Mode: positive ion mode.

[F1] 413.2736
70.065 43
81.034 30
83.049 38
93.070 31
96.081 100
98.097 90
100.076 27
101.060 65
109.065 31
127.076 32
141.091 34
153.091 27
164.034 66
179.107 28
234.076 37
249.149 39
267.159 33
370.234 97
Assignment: Small ions: 141.091 C8H13O2+, 127.076 C7H11O2+, 109.065 C7H9O+, 101.060 C5H9O2+, 100.076 C5H10NO+, 98.097 C6H12N+, 96.081 C6H10N+, 93.070 C7H9+, 83.049 C5H7O+, 81.034 C5H5O+, 70.065 C4H8N+. No confident formula. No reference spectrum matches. Elutes at 2.0 min.

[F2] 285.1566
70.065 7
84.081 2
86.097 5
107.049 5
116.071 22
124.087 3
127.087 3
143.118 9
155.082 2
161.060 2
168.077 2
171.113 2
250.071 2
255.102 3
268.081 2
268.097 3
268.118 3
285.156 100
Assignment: Small ions: 171.113 C8H15N2O2+, 168.077 C7H10N3O2+, 155.082 C7H11N2O2+, 143.118 C7H15N2O+, 127.087 C6H11N2O+, 124.087 C6H10N3+, 116.071 C5H10NO2+, 107.049 C7H7O+, 86.097 C5H12N+, 84.081 C5H10N+, 70.065 C4H8N+. Formula candidates: C12H21N4O4+ (75% of fragment height). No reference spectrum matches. Elutes at 1.8 min.

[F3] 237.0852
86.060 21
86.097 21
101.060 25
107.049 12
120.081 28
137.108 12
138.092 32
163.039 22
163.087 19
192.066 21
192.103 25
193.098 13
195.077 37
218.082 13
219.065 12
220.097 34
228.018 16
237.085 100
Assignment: Likely formula C9H14N2O4 ([M+Na]+, ion C9H14N2NaO4+). This ion alone may not settle the call. Estimated probability 0.86. Elutes at 1.7 min.
Fragment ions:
m/z 237.085 C9H14N2NaO4+ (precursor)
m/z 195.077 C9H11N2O3+ (H3NaO lost)
m/z 163.087 C9H11N2O+ (H3NaO3 lost)
m/z 163.039 C9H7O3+ (H7N2NaO lost)
m/z 138.092 C8H12NO+ (CH2NNaO3 lost)
m/z 120.081 C8H10N+
m/z 107.049 C7H7O+
m/z 101.060 C5H9O2+
m/z 86.097 C5H12N+
m/z 86.060 C4H8NO+

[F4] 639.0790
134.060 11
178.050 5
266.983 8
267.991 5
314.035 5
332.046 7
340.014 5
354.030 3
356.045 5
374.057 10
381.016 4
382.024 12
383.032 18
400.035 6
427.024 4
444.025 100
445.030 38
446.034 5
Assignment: Formula candidates: C21H23N2O21+ (95% of fragment height). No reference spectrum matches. Elutes at 1.9 min.

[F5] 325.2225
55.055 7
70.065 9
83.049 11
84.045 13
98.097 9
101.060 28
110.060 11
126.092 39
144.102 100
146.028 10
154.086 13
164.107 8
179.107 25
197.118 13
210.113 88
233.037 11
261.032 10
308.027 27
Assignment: Small ions: 164.107 C10H14NO+, 154.086 C8H12NO2+, 144.102 C7H14NO2+, 126.092 C7H12NO+, 110.060 C6H8NO+, 101.060 C5H9O2+, 98.097 C6H12N+, 84.045 C4H6NO+, 83.049 C5H7O+, 70.065 C4H8N+, 55.055 C4H7+. No confident formula. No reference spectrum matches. Elutes at 1.8 min.

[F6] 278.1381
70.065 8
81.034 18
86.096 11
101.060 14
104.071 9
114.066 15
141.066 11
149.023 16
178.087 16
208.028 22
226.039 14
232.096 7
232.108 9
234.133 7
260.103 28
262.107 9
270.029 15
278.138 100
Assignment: Precursor loses C2H6O to 232.096. Small ions: 141.066 C6H9N2O2+, 114.066 C4H8N3O+, 104.071 C4H10NO2+, 101.060 C5H9O2+, 86.096 C5H12N+, 81.034 C5H5O+, 70.065 C4H8N+. No confident formula. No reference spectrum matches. Elutes at 1.8 min.

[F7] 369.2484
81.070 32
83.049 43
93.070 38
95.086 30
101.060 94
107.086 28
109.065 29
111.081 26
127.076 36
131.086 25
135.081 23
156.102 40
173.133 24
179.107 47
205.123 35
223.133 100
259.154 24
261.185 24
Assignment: Small ions: 156.102 C8H14NO2+, 135.081 C9H11O+, 131.086 C10H11+, 127.076 C7H11O2+, 111.081 C7H11O+, 109.065 C7H9O+, 107.086 C8H11+, 101.060 C5H9O2+, 95.086 C7H11+, 93.070 C7H9+, 83.049 C5H7O+, 81.070 C6H9+. No confident formula. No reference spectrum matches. Elutes at 1.8 min.

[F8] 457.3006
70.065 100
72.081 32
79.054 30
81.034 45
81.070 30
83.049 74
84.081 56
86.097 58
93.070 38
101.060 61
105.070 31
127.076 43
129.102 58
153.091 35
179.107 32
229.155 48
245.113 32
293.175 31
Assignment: Small ions: 129.102 C6H13N2O+, 127.076 C7H11O2+, 105.070 C8H9+, 101.060 C5H9O2+, 93.070 C7H9+, 86.097 C5H12N+, 84.081 C5H10N+, 83.049 C5H7O+, 81.070 C6H9+, 81.034 C5H5O+, 79.054 C6H7+, 72.081 C4H10N+, 70.065 C4H8N+. No confident formula. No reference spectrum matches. Elutes at 1.9 min.

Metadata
Sample origin: Homo sapiens
MS platform: Q Exactive
Preparation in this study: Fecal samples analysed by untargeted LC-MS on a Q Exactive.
Clinical group: inflammatory bowel disease
Material: feces
Title: IBD Stool Samples Metabolomics
Tags: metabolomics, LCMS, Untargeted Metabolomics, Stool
